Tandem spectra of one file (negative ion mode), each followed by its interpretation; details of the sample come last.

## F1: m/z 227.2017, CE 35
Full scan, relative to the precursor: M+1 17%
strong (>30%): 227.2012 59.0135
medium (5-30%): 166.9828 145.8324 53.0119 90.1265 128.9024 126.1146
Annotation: C14H27O2-; most likely C14H28O2 as [M-H]-. No structure assigned. RT 1365 s.

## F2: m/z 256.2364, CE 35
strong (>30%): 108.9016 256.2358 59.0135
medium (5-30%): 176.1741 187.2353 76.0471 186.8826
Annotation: The ion is C16H31O2-. The selected precursor is its M+1 isotope peak. The spectrum may be mixed. RT 1367 s.

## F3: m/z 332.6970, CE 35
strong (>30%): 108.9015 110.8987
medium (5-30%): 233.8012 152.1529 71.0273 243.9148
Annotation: Likely inorganic or metal-containing ion. This scan alone may not settle the call. (p = 0.78). RT 1367 s.

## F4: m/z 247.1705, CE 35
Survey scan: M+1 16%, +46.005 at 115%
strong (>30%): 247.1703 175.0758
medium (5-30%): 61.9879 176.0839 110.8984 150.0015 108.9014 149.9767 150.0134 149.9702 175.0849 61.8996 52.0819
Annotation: Tentative composition C16H23O2-. RT 1366 s.

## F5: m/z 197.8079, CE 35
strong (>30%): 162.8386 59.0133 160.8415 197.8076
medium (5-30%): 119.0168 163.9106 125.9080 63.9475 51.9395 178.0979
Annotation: Likely inorganic or metal-containing ion. This scan alone may not settle the call. (p = 0.78). RT 1366 s.

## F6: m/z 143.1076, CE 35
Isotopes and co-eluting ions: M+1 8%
strong (>30%): 59.0135 [C2H3O2-] 143.1073 [precursor]
weak (<5%): 61.0175
Annotation: C8H15O2-; most likely C8H16O2 as [M-H]-. No structure assigned. (p = 0.76). RT 1364 s.
Structure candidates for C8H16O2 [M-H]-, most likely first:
- Hexyl acetate, CCCCCCOC(C)=O 25%
- not listed 75%

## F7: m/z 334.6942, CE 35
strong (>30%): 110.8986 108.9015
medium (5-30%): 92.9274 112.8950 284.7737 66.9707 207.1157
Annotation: Likely inorganic or metal-containing ion. (p = 0.80). RT 1367 s.

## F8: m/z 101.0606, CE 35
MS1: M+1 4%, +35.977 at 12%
strong (>30%): 59.0135 [C2H3O2-]
medium (5-30%): 101.0601 [precursor] 60.0167 61.9517
Annotation: Tentative composition C5H9O2-. (p = 0.68). RT 1367 s.

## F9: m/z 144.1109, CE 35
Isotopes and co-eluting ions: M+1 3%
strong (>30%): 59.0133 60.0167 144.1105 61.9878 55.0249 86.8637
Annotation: The ion is C8H15O2-. The selected precursor is its M+1 isotope peak. RT 1364 s.

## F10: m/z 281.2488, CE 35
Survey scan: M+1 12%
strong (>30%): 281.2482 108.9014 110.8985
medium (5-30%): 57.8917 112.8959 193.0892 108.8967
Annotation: Tentative composition C18H33O2-. Much of the strong signal is not assigned to this ion. RT 1364 s.

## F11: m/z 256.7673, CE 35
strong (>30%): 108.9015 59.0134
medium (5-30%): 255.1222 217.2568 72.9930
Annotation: No annotation. The spectrum may be mixed. RT 1367 s.

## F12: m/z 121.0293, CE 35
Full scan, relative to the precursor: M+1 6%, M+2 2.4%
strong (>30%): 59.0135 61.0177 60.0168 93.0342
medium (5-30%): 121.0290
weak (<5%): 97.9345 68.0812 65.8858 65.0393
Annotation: C7H5O2-; most likely C7H6O2 as [M-H]-. No structure assigned. RT 1365 s.

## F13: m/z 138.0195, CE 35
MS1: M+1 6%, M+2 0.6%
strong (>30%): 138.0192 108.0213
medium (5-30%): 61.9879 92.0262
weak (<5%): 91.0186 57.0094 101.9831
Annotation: The ion is C6H4NO3-. RT 1363 s.

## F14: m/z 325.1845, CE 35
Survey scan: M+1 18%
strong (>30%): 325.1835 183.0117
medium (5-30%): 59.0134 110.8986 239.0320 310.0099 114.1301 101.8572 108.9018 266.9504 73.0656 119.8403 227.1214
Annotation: Tentative composition C18H29O3S-. This scan alone may not settle the call. RT 1366 s.

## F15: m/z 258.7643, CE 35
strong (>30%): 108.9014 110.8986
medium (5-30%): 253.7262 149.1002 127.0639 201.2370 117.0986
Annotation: Likely inorganic or metal-containing ion. This scan alone may not settle the call. (p = 0.78). RT 1367 s.

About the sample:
Organism: Vibrio cholerae
Acquired on: Thermo Fusion Orbitrap
Material: bacterial cells
Method: hilic neg
Strain: N16961 background
Sample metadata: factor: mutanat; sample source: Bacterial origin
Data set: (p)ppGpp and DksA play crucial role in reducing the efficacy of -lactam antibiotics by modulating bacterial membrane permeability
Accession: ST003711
